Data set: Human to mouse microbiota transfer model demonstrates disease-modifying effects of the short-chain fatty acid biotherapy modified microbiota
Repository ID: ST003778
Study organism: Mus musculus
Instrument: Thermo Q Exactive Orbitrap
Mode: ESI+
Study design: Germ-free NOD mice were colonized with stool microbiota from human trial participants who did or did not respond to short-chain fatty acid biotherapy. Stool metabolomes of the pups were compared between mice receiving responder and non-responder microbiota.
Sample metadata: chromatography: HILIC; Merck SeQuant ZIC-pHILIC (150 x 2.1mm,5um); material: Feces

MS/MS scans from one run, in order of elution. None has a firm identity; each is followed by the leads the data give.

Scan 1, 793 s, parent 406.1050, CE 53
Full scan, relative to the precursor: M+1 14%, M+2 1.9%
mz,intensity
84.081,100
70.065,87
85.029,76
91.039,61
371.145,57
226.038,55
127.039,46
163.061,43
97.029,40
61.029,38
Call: Low-mass fragments fit 163.061 C6H11O5+, 127.039 C6H7O3+, 97.029 C5H5O2+, 91.039 C3H7O3+, 85.029 C4H5O2+, 84.081 C5H10N+, 70.065 C4H8N+, 61.029 C2H5O2+. Possible markers: 163.061 (hexose oxonium), 84.081 (lysine or pipecolate immonium), 70.065 (proline immonium). Formula candidates: C21H16N3O6+, score 0.14. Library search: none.

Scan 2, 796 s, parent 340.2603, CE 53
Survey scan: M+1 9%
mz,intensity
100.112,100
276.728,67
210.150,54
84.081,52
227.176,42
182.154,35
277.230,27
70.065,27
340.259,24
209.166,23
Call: Low-mass fragments fit 100.112 C6H14N+, 84.081 C5H10N+, 70.065 C4H8N+. Possible markers: 84.081 (lysine or pipecolate immonium), 70.065 (proline immonium). No formula scored well. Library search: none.

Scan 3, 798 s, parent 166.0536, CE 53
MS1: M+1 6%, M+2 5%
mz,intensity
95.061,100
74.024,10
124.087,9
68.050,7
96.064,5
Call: The ion is C5H12NO3S+. This scan alone may not settle the call. Much of the strong signal is not assigned to this ion.

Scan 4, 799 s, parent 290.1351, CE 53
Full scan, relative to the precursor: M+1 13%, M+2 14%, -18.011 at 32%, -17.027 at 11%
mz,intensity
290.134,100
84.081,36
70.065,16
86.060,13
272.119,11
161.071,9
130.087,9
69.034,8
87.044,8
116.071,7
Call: Likely formula C11H19N3O6 ([M+H]+, ion C11H20N3O6+). The call may need more than this one scan.
Candidates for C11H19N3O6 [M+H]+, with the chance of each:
Gly-Asp-Val, CC(C)C(NC(=O)C(CC(=O)O)NC(=O)CN)C(=O)O (34%)
other (66%)
Annotated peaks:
290.134 = C11H20N3O6+ (precursor)
161.071 = C9H9N2O+
130.087 = C6H12NO2+
116.071 = C5H10NO2+
87.044 = C4H7O2+
86.060 = C4H8NO+
84.081 = C5H10N+
70.065 = C4H8N+
69.034 = C4H5O+

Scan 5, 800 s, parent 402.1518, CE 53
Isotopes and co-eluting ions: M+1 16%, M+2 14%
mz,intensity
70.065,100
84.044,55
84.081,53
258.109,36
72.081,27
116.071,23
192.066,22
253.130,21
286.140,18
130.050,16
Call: Formula candidates: C16H24N3O9+, score 0.69. Assuming C16H24N3O9+: peaks explained: 286.140 C12H20N3O5+, 258.109 C10H16N3O5+, 192.066 C10H10NO3+, 130.050 C5H8NO3+, 116.071 C5H10NO2+, 84.081 C5H10N+, 84.044 C4H6NO+, 72.081 C4H10N+, 70.065 C4H8N+. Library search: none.

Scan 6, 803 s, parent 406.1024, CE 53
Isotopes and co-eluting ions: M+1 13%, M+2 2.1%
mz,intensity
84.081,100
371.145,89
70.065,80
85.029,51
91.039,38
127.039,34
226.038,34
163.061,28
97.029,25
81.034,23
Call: Mass differences fit C6H12O6 to 226.038. Low-mass fragments fit 163.061 C6H11O5+, 127.039 C6H7O3+, 97.029 C5H5O2+, 91.039 C3H7O3+, 85.029 C4H5O2+, 84.081 C5H10N+, 81.034 C5H5O+, 70.065 C4H8N+. Possible markers: 163.061 (hexose oxonium), 84.081 (lysine or pipecolate immonium), 70.065 (proline immonium). No formula scored well. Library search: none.

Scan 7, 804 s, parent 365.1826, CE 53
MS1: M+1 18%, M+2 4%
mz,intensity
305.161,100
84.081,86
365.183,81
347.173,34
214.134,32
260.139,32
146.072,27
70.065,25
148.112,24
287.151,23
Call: Likely formula C17H24N4O5 ([M+H]+, ion C17H25N4O5+).
Annotated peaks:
365.183 = C17H25N4O5+ (precursor)
305.161 = C15H21N4O3+ (C2H4O2 lost)
287.151 = C15H19N4O2+ (C2H6O3 lost)
260.139 = C14H18N3O2+
214.134 = C13H16N3+
148.112 = C10H14N+
146.072 = C8H8N3+
84.081 = C5H10N+
70.065 = C4H8N+

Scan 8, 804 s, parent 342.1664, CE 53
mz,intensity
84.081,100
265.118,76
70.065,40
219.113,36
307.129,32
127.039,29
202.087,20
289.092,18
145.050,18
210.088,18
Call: Best ion formula, uncertain: C15H24N3O6+. The spectrum may be mixed.
Annotated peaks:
307.129 = C15H19N2O5+ (H2O + NH3 lost)
265.118 = C13H17N2O4+ (C2H7NO2 lost)
219.113 = C12H15N2O2+
210.088 = C9H12N3O3+
202.087 = C12H12NO2+
145.050 = C6H9O4+
127.039 = C6H7O3+
84.081 = C5H10N+
70.065 = C4H8N+

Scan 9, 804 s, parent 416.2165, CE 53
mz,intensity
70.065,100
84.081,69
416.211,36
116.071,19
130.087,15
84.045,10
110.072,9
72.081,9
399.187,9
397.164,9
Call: Low-mass fragments fit 130.087 C6H12NO2+, 116.071 C5H10NO2+, 110.072 C5H8N3+, 84.081 C5H10N+, 84.045 C4H6NO+, 72.081 C4H10N+, 70.065 C4H8N+. Possible markers: 84.081 (lysine or pipecolate immonium), 70.065 (proline immonium). Formula candidates: C20H31N3NaO5+, score 0.31. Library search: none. The spectrum may be mixed.

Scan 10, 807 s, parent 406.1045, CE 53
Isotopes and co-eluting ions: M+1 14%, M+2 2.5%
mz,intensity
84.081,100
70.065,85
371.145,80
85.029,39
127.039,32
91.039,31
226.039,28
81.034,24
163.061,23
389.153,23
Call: Low-mass fragments fit 163.061 C6H11O5+, 127.039 C6H7O3+, 91.039 C3H7O3+, 85.029 C4H5O2+, 84.081 C5H10N+, 81.034 C5H5O+, 70.065 C4H8N+. Possible markers: 163.061 (hexose oxonium), 84.081 (lysine or pipecolate immonium), 70.065 (proline immonium). No formula scored well. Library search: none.

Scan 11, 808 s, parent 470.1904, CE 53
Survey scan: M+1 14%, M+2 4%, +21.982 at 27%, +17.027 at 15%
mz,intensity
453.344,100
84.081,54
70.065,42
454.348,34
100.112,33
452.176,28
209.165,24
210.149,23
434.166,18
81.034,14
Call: Low-mass fragments fit 100.112 C6H14N+, 84.081 C5H10N+, 81.034 C5H5O+, 70.065 C4H8N+. Possible markers: 84.081 (lysine or pipecolate immonium), 70.065 (proline immonium). No formula scored well. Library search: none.

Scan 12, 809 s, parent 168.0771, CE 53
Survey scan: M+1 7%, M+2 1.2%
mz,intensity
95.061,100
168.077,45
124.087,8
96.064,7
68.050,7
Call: Likely Spinacine, O=C(O)C1Cc2[nH]cnc2CN1 (C7H9N3O2, [M+H]+). Likely class: Carboxylic acids and derivatives.
Candidates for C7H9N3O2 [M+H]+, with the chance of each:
Spinacine, O=C(O)C1Cc2[nH]cnc2CN1 (86%)
other (14%)
Annotated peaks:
168.077 = C7H10N3O2+ (precursor)
124.087 = C6H10N3+ (CO2 lost)
95.061 = C5H7N2+ (C2H3NO2 lost)
68.050 = C4H6N+

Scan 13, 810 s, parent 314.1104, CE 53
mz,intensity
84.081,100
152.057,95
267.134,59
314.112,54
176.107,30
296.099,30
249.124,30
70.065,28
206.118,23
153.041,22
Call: Mass differences fit C6H10O5 to 152.057. Low-mass fragments fit 84.081 C5H10N+, 70.065 C4H8N+. Possible markers: 84.081 (lysine or pipecolate immonium), 70.065 (proline immonium). No formula scored well. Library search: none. The spectrum may be mixed.

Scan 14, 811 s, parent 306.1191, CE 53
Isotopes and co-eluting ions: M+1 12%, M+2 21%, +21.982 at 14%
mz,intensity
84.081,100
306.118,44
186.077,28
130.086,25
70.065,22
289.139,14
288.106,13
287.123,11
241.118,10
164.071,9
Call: Likely formula C12H19NO8 ([M+H]+, ion C12H20NO8+).
Annotated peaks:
306.118 = C12H20NO8+ (precursor)
186.077 = C8H12NO4+
164.071 = C9H10NO2+
130.086 = C6H12NO2+
84.081 = C5H10N+
70.065 = C4H8N+

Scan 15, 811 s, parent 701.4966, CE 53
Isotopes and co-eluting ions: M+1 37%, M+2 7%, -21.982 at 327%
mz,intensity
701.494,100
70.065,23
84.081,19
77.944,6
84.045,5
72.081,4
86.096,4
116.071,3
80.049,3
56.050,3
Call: Low-mass fragments fit 116.071 C5H10NO2+, 86.096 C5H12N+, 84.081 C5H10N+, 84.045 C4H6NO+, 80.049 C5H6N+, 72.081 C4H10N+, 70.065 C4H8N+, 56.050 C3H6N+. Possible markers: 86.096 (leucine or isoleucine immonium), 84.081 (lysine or pipecolate immonium), 84.045 (glutamate or glutamine fragment). No formula scored well. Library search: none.

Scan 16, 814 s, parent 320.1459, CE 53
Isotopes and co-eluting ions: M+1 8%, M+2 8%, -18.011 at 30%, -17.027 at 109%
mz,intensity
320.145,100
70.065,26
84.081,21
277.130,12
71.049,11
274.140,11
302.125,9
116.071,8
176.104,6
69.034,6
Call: Likely formula C12H21N3O7 ([M+H]+, ion C12H22N3O7+).
Annotated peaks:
320.145 = C12H22N3O7+ (precursor)
274.140 = C11H20N3O5+ (CH2O2 lost)
176.104 = C6H14N3O3+
116.071 = C5H10NO2+
84.081 = C5H10N+
71.049 = C4H7O+
70.065 = C4H8N+
69.034 = C4H5O+

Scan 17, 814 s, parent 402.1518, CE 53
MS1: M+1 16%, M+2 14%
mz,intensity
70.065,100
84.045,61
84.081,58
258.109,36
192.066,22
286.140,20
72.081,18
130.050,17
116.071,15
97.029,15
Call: Formula candidates: C16H24N3O9+, score 0.75. Assuming C16H24N3O9+: fragment formulas: 286.140 C12H20N3O5+, 258.109 C10H16N3O5+, 192.066 C10H10NO3+, 130.050 C5H8NO3+, 116.071 C5H10NO2+, 97.029 C5H5O2+, 84.081 C5H10N+, 84.045 C4H6NO+, 72.081 C4H10N+, 70.065 C4H8N+. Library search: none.

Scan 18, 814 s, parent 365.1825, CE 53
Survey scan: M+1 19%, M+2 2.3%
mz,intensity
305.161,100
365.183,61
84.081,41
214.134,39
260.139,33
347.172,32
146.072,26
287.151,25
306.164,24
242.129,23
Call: Likely formula C17H24N4O5 ([M+H]+, ion C17H25N4O5+).
Annotated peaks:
365.183 = C17H25N4O5+ (precursor)
347.172 = C17H23N4O4+ (H2O lost)
305.161 = C15H21N4O3+ (C2H4O2 lost)
287.151 = C15H19N4O2+ (C2H6O3 lost)
260.139 = C14H18N3O2+
242.129 = C14H16N3O+
214.134 = C13H16N3+
146.072 = C8H8N3+
84.081 = C5H10N+

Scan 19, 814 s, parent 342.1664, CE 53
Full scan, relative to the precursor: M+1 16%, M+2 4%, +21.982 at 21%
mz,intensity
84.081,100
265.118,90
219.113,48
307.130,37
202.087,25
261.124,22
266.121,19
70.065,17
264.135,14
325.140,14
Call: Best ion formula, uncertain: C15H24N3O6+. This scan alone may not settle the call.
Annotated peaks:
325.140 = C15H21N2O6+ (NH3 lost)
307.130 = C15H19N2O5+ (H2O + NH3 lost)
265.118 = C13H17N2O4+ (C2H7NO2 lost)
264.135 = C13H18N3O3+ (C2H6O3 lost)
261.124 = C14H17N2O3+ (CH7NO3 lost)
219.113 = C12H15N2O2+
202.087 = C12H12NO2+
84.081 = C5H10N+
70.065 = C4H8N+

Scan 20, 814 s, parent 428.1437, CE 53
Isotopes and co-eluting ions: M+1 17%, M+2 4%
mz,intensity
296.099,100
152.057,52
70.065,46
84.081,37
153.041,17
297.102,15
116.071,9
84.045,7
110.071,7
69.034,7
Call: Low-mass fragments fit 116.071 C5H10NO2+, 110.071 C5H8N3+, 84.081 C5H10N+, 84.045 C4H6NO+, 70.065 C4H8N+, 69.034 C4H5O+. Possible markers: 84.081 (lysine or pipecolate immonium), 70.065 (proline immonium). No formula scored well. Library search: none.

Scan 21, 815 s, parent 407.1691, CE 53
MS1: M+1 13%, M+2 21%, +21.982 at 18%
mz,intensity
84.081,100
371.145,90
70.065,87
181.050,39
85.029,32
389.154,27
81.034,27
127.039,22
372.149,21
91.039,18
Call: Low-mass fragments fit 127.039 C6H7O3+, 91.039 C3H7O3+, 85.029 C4H5O2+, 84.081 C5H10N+, 81.034 C5H5O+, 70.065 C4H8N+. Possible markers: 84.081 (lysine or pipecolate immonium), 70.065 (proline immonium). No formula scored well. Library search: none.

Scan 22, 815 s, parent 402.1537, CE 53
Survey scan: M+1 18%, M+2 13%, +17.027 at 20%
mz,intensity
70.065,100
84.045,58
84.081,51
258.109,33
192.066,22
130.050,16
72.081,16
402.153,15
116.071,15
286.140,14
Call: Best ion formula, uncertain: C17H25KN5O4+. Another ion of the same compound would help confirm this.
Annotated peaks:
402.153 = C17H25KN5O4+ (precursor)
192.066 = C10H10NO3+
116.071 = C5H10NO2+
84.081 = C5H10N+
84.045 = C4H6NO+
72.081 = C4H10N+
70.065 = C4H8N+

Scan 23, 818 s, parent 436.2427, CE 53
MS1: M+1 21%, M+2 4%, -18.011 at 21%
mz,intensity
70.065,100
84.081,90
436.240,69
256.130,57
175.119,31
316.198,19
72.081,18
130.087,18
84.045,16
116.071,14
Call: Low-mass fragments fit 130.087 C6H12NO2+, 116.071 C5H10NO2+, 84.081 C5H10N+, 84.045 C4H6NO+, 72.081 C4H10N+, 70.065 C4H8N+. Possible markers: 84.081 (lysine or pipecolate immonium), 84.045 (glutamate or glutamine fragment), 70.065 (proline immonium). Formula candidates: C20H35N3NaO6+, score 0.13. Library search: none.

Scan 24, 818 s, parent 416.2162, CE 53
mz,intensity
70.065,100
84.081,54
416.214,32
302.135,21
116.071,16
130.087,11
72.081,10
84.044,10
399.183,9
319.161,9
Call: Low-mass fragments fit 130.087 C6H12NO2+, 116.071 C5H10NO2+, 84.081 C5H10N+, 84.044 C4H6NO+, 72.081 C4H10N+, 70.065 C4H8N+. Possible markers: 84.081 (lysine or pipecolate immonium), 70.065 (proline immonium). Formula candidates: C20H31N3NaO5+, score 0.11. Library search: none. The spectrum may be mixed.

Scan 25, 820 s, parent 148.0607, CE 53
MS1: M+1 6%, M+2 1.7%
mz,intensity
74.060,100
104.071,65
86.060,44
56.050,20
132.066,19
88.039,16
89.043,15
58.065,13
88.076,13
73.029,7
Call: The ion is C5H10NO4+. This scan alone may not settle the call.
Annotated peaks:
104.071 = C4H10NO2+ (CO2 lost)
88.039 = C3H6NO2+ (C2H4O2 lost)
86.060 = C4H8NO+ (CH2O3 lost)
74.060 = C3H8NO+ (C2H2O3 lost)
73.029 = C3H5O2+ (C2H5NO2 lost)
58.065 = C3H8N+ (C2H2O4 lost)
56.050 = C3H6N+ (C2H4O4 lost)

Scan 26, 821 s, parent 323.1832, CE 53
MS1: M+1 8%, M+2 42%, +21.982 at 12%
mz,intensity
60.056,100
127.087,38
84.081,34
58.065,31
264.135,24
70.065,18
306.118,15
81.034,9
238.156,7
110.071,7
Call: Best ion formula, uncertain: C14H23N6O3+.
Annotated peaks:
264.135 = C13H18N3O3+ (CH5N3 lost)
238.156 = C12H20N3O2+ (C2H3N3O lost)
127.087 = C6H11N2O+
110.071 = C5H8N3+
84.081 = C5H10N+
81.034 = C5H5O+
70.065 = C4H8N+
58.065 = C3H8N+

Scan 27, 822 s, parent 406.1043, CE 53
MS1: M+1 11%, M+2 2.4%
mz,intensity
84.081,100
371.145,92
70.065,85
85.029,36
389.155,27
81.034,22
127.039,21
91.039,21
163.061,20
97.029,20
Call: Low-mass fragments fit 163.061 C6H11O5+, 127.039 C6H7O3+, 97.029 C5H5O2+, 91.039 C3H7O3+, 85.029 C4H5O2+, 84.081 C5H10N+, 81.034 C5H5O+, 70.065 C4H8N+. Possible markers: 163.061 (hexose oxonium), 84.081 (lysine or pipecolate immonium), 70.065 (proline immonium). No formula scored well. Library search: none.

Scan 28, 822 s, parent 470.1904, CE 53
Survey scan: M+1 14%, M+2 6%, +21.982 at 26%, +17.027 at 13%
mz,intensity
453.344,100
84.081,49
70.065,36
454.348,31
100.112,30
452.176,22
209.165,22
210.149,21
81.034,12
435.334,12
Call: Low-mass fragments fit 100.112 C6H14N+, 84.081 C5H10N+, 81.034 C5H5O+, 70.065 C4H8N+. Possible markers: 84.081 (lysine or pipecolate immonium), 70.065 (proline immonium). No formula scored well. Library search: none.

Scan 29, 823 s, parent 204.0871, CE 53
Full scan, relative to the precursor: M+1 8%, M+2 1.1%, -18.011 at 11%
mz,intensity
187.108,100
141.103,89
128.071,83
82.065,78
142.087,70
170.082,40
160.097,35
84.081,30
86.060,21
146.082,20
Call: Best ion formula, uncertain: C8H14NO5+.
Annotated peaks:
160.097 = C7H14NO3+ (CO2 lost)
146.082 = C6H12NO3+ (C2H2O2 lost)
142.087 = C7H12NO2+ (CH2O3 lost)
128.071 = C6H10NO2+ (C2H4O3 lost)
86.060 = C4H8NO+
84.081 = C5H10N+
82.065 = C5H8N+

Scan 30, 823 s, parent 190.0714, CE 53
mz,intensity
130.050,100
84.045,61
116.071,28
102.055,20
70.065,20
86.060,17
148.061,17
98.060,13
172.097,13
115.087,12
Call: Likely N-acetyl-dl-glutamic acid, CC(=O)NC(CCC(=O)O)C(=O)O (C7H11NO5, [M+H]+). The spectrum may be mixed.
Candidates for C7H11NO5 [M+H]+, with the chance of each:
N-acetyl-dl-glutamic acid, CC(=O)NC(CCC(=O)O)C(=O)O (78%)
other (22%)
Annotated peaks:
148.061 = C5H10NO4+ (C2H2O lost)
130.050 = C5H8NO3+ (piece *CC(NC(C)=O)C(=O)O)
116.071 = C5H10NO2+ (C2H2O3 lost)
102.055 = C4H8NO2+ (C3H4O3 lost)
98.060 = C5H8NO+ (C2H4O4 lost)
86.060 = C4H8NO+
84.045 = C4H6NO+
70.065 = C4H8N+

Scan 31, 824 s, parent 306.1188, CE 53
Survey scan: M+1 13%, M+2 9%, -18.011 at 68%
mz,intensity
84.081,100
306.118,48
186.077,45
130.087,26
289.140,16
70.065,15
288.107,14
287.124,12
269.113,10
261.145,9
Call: Likely formula C12H19NO8 ([M+H]+, ion C12H20NO8+).
Annotated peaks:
306.118 = C12H20NO8+ (precursor)
186.077 = C8H12NO4+
130.087 = C6H12NO2+
84.081 = C5H10N+
70.065 = C4H8N+

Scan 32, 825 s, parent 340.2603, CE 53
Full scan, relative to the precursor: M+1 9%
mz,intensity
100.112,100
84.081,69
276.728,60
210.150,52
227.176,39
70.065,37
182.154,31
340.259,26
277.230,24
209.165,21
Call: Low-mass fragments fit 100.112 C6H14N+, 84.081 C5H10N+, 70.065 C4H8N+. Possible markers: 84.081 (lysine or pipecolate immonium), 70.065 (proline immonium). No formula scored well. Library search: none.

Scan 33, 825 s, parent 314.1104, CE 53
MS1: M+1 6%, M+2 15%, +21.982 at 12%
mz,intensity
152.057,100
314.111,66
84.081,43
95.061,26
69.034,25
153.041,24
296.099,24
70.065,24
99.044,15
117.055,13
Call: Mass differences fit H2O to 296.099, C6H10O5 to 152.057. Low-mass fragments fit 117.055 C5H9O3+, 99.044 C5H7O2+, 95.061 C5H7N2+, 84.081 C5H10N+, 70.065 C4H8N+, 69.034 C4H5O+. Possible markers: 84.081 (lysine or pipecolate immonium), 70.065 (proline immonium). No formula scored well. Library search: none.

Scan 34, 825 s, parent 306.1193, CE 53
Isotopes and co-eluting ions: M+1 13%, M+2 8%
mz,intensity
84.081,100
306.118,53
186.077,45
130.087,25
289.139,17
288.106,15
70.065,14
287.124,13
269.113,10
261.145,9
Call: Likely formula C12H19NO8 ([M+H]+, ion C12H20NO8+).
Annotated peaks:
306.118 = C12H20NO8+ (precursor)
186.077 = C8H12NO4+
130.087 = C6H12NO2+
84.081 = C5H10N+
70.065 = C4H8N+
